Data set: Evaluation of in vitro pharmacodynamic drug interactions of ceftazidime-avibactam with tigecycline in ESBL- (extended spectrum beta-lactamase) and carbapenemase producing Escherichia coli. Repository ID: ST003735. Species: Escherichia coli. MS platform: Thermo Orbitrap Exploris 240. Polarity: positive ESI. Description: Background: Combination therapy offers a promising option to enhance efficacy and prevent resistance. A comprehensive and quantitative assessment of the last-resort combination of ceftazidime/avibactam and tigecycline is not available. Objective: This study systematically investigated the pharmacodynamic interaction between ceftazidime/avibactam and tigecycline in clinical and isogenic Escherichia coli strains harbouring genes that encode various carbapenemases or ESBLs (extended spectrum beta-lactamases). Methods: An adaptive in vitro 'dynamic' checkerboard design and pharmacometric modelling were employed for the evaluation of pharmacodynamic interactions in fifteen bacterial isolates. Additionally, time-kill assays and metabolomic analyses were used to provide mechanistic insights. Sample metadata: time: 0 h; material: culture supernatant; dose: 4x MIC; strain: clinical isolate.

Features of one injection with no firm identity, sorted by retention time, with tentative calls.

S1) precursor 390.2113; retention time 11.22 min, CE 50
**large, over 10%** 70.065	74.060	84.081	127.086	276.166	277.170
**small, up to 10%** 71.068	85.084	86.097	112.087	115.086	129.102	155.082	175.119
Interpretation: By mass alone: 155.082 C7H11N2O2+, 129.102 C6H13N2O+, 127.086 C6H11N2O+, 115.086 C5H11N2O+, 112.087 C5H10N3+, 86.097 C5H12N+, 84.081 C5H10N+, 74.060 C3H8NO+, 70.065 C4H8N+. Commonly read as 84.081 (lysine or pipecolate immonium), 70.065 (proline immonium), though other structures fit.

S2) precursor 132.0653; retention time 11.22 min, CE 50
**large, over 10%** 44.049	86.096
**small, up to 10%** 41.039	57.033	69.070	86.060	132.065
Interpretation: The ion is C5H10NO3+. Much of the strong signal is not assigned to this ion. The spectrum may be mixed.

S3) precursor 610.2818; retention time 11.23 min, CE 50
**large, over 10%** 70.065 [C4H8N+]	86.060 [C4H8NO+]	127.086 [C6H11N2O+]	155.081 [C7H11N2O2+]	189.086 [C7H13N2O4+]	286.138 [C10H18N6O4+•]
**small, up to 10%** 171.077 [C7H11N2O3+]	268.128	325.150	456.207	534.434	553.262
Interpretation: Tentatively NCC(=O)N1CCCC1C(=O)N1CC(O)CC1C(=O)NCC(=O)N1CCCC1C(=O)N1CC(O)CC1C(=O)NCC(=O)O or a related isomer (C26H39N7O10, [M+H]+). Class: Carboxylic acids and derivatives. Estimated probability 0.56.
Structure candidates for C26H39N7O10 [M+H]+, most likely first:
  NCC(=O)N1CCCC1C(=O)N1CC(O)CC1C(=O)NCC(=O)N1CCCC1C(=O)N1CC(O)CC1C(=O)NCC(=O)O, p=0.56
  something else, p=0.44

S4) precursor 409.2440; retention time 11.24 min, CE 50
**large, over 10%** 72.081 [C4H10N+]	84.081 [C5H10N+]	129.102 [C6H13N2O+]
**small, up to 10%** 101.107	136.076 [C8H10NO+]	183.149 [C10H19N2O+]
Interpretation: Tentatively Lys-Val-Tyr, CC(C)C(NC(=O)C(N)CCCCN)C(=O)NC(Cc1ccc(O)cc1)C(=O)O or a related isomer (C20H32N4O5, [M+H]+). Estimated probability 0.69.
Structure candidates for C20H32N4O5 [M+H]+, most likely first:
  Lys-Val-Tyr, CC(C)C(NC(=O)C(N)CCCCN)C(=O)NC(Cc1ccc(O)cc1)C(=O)O, p=0.69
  something else, p=0.31

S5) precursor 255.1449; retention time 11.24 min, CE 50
**large, over 10%** 72.081 [C4H10N+ (loss of C7H9N3O3)]	110.071 [C5H8N3+ (loss of C6H11NO3)]	156.077 [C6H10N3O2+ (loss of C5H9NO)]
**small, up to 10%** 55.054 [C4H7+]	70.065 [C4H8N+ (loss of C7H11N3O3)]	83.060 [C4H7N2+ (loss of C7H12N2O3)]	84.081 [C5H10N+ (loss of C6H9N3O3)]	86.096 [C5H12N+ (loss of C6H7N3O3)]	95.060 [C5H7N2+ (loss of C6H12N2O3)]	126.055
Interpretation: Likely valylhistidine, CC(C)C(N)C(=O)NC(Cc1cnc[nH]1)C(=O)O or a close isomer (C11H18N4O3, [M+H]+). Class: Carboxylic acids and derivatives. Estimated probability 0.73.
Structure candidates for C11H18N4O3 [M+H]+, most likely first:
  valylhistidine, CC(C)C(N)C(=O)NC(Cc1cnc[nH]1)C(=O)O, p=0.73
  something else, p=0.27

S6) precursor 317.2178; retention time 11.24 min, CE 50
**large, over 10%** 69.070 [C5H9+]	75.055 [C2H7N2O+]	84.081 [C5H10N+]	86.096 [C5H12N+]	129.102 [C6H13N2O+ (loss of C8H16N2O3)]	130.086 [C6H12NO2+ (loss of C8H17N3O2)]	143.118 [C7H15N2O+ (loss of C7H14N2O3)]	147.113 [C6H15N2O2+ (loss of C8H14N2O2)]
**small, up to 10%** 60.906	150.172
Interpretation: Tentatively glycylisoleucyllysine, CCC(C)C(NC(=O)CN)C(=O)NC(CCCCN)C(=O)O or a related isomer (C14H28N4O4, [M+H]+). Class: Polypeptides. Estimated probability 0.51.
Structure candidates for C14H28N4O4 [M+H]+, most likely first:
  glycylisoleucyllysine, CCC(C)C(NC(=O)CN)C(=O)NC(CCCCN)C(=O)O, p=0.09
  glycylleucyllysine, CC(C)CC(NC(=O)CN)C(=O)NC(CCCCN)C(=O)O, p=0.04
  something else, p=0.87

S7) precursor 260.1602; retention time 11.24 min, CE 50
**large, over 10%** 84.081 [C5H10N+ (loss of C6H12N2O4)]	86.096 [C5H12N+ (loss of C6H10N2O4)]	129.102 [C6H13N2O+ (loss of C5H9NO3)]	130.086 [C6H12NO2+ (loss of C5H10N2O2)]	147.113 [C6H15N2O2+ (loss of C5H7NO2)]
Interpretation: C11H22N3O4+; most likely C11H21N3O4 as [M+H]+. No structure assigned. Estimated probability 0.85. The spectrum may be mixed.

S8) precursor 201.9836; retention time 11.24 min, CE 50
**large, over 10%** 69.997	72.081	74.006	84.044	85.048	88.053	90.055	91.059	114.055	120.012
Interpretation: Best ion formula, uncertain: C3H8NO5S2+. A better scan would help confirm this. Much of the strong signal is not assigned to this ion. The spectrum may be mixed.

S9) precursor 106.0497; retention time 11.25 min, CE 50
**large, over 10%** 60.044 [C2H6NO+ (loss of CH2O2)]
**small, up to 10%** 42.034 [C2H4N+ (loss of CH2O2 + H2O)]	70.029	88.039 [C3H6NO2+ (loss of H2O)]	106.050 [precursor]
Interpretation: Likely SERINE, NC(CO)C(=O)O (C3H7NO3, [M+H]+). Class: Carboxylic acids and derivatives. Estimated probability 0.72.
Structure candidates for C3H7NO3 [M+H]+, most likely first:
  SERINE, NC(CO)C(=O)O, p=0.72
  something else, p=0.28

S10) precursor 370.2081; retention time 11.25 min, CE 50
**large, over 10%** 86.096 [C5H12N+]	110.071 [C5H8N3+]	156.077 [C6H10N3O2+]	257.125 [C10H17N4O4+ (loss of C6H11NO)]
**small, up to 10%** 70.065	74.060 [C3H8NO+]	83.060	84.081 [C5H10N+]	95.060 [C5H7N2+]	98.097	122.072	166.060	195.089	239.114 [C10H15N4O3+ (loss of C6H13NO2)]
Interpretation: Tentatively CCC(C)C(N)C(=O)NC(C(=O)NC(Cc1cnc[nH]1)C(=O)O)C(C)O or a related isomer (C16H27N5O5, [M+H]+). Class: Polypeptides. Estimated probability 0.52.
Structure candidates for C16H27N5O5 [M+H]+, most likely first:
  CCC(C)C(N)C(=O)NC(C(=O)NC(Cc1cnc[nH]1)C(=O)O)C(C)O, p=0.39
  CC(C)CC(N)C(=O)NC(C(=O)NC(Cc1cnc[nH]1)C(=O)O)C(C)O, p=0.03
  something else, p=0.58

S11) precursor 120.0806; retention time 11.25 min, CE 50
**large, over 10%** 56.049 [C3H6N+ (loss of C5H4)]	74.060	93.070 [C7H9+ (loss of HCN)]	102.055	103.054 [C8H7+ (loss of NH3)]	120.081 [precursor]
**small, up to 10%** 57.033	77.038 [C6H5+ (loss of C2H5N)]	84.044	91.054 [C7H7+ (loss of CH3N)]
Interpretation: The ion is C8H10N+. May be an in-source fragment. Estimated probability 1.00. The spectrum may be mixed.

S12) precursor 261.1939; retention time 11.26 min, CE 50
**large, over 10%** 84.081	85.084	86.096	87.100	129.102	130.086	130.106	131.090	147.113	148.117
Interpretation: By mass alone: 147.113 C6H15N2O2+, 130.086 C6H12NO2+, 129.102 C6H13N2O+, 86.096 C5H12N+, 84.081 C5H10N+. Commonly read as 86.096 (leucine or isoleucine immonium), 84.081 (lysine or pipecolate immonium), though other structures fit. The spectrum may be mixed.

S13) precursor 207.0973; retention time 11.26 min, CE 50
**large, over 10%** 56.049 [C3H6N+ (loss of C4H9NO5)]	60.044 [C2H6NO+ (loss of C5H9NO4)]	74.060 [C3H8NO+ (loss of C4H7NO4)]	102.055 [C4H8NO2+ (loss of C3H7NO3)]	120.065 [C4H10NO3+ (loss of C3H5NO2)]
**small, up to 10%** 84.045 [C4H6NO+ (loss of C3H9NO4)]	116.070 [C5H10NO2+ (loss of C2H5NO3)]	130.049 [C5H8NO3+ (loss of C2H7NO2)]
Interpretation: Likely Serinylthreonine, CC(O)C(NC(=O)C(N)CO)C(=O)O or a close isomer (C7H14N2O5, [M+H]+). Class: Carboxylic acids and derivatives. Estimated probability 0.70.
Structure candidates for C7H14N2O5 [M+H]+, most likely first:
  Serinylthreonine, CC(O)C(NC(=O)C(N)CO)C(=O)O, p=0.70
  something else, p=0.30

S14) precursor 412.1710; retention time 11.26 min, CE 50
**large, over 10%** 56.049 [C3H6N+]	70.065 [C4H8N+]	74.060 [C3H8NO+]	84.045 [C4H6NO+]	84.081 [C5H10N+]	86.060 [C4H8NO+]	140.071 [C7H10NO2+]	203.103 [C8H15N2O4+]	234.937	266.875	365.352
Interpretation: Tentatively Glu-Thr-Tyr, CC(O)C(NC(=O)C(N)CCC(=O)O)C(=O)NC(Cc1ccc(O)cc1)C(=O)O or a related isomer (C18H25N3O8, [M+H]+). Estimated probability 0.50.
Structure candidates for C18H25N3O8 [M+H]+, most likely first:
  Thr-Glu-Tyr, CC(O)C(N)C(=O)NC(CCC(=O)O)C(=O)NC(Cc1ccc(O)cc1)C(=O)O, p=0.08
  Glu-Thr-Tyr, CC(O)C(NC(=O)C(N)CCC(=O)O)C(=O)NC(Cc1ccc(O)cc1)C(=O)O, p=0.05
  something else, p=0.87

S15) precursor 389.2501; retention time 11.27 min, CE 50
**large, over 10%** 70.065 [C4H8N+]	74.060 [C3H8NO+]	84.081 [C5H10N+]	86.096 [C5H12N+]	95.060 [C5H7N2+]	112.087 [C5H10N3+]	115.086 [C5H11N2O+]	158.092 [C6H12N3O2+]	175.119 [C6H15N4O2+]	232.140 [C8H18N5O3+ (loss of C8H15NO2)]	241.129 [C10H17N4O3+ (loss of C6H16N2O2)]	271.177 [C12H23N4O3+ (loss of C4H10N2O2)]	276.166 [C10H22N5O4+ (loss of C6H11NO)]	389.250 [precursor]
Interpretation: Tentatively threonylisoleucylarginine, CCC(C)C(NC(=O)C(N)C(C)O)C(=O)NC(CCCN=C(N)N)C(=O)O or a related isomer (C16H32N6O5, [M+H]+). Class: Polypeptides. Estimated probability 0.51.
